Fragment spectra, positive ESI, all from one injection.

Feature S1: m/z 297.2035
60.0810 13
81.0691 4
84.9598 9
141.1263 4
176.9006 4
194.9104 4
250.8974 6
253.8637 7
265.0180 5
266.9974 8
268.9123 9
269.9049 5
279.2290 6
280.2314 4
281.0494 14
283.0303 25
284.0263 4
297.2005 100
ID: No annotation. RT 14.4 min.

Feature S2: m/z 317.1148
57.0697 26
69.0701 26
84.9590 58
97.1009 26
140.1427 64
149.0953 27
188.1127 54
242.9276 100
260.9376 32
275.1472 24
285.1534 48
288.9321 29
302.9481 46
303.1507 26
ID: Ion formula C16H22KO4+; adduct and structure open. This ion alone may not settle the call. RT 14.4 min.

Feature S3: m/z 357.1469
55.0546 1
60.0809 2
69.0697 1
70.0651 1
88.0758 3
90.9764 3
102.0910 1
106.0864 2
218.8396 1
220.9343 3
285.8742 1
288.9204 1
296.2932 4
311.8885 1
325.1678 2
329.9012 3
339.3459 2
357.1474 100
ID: Unassigned. RT 14.4 min.

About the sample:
Species named by the depositors: Mus musculus
Acquired on: Q Exactive HF
Dataset: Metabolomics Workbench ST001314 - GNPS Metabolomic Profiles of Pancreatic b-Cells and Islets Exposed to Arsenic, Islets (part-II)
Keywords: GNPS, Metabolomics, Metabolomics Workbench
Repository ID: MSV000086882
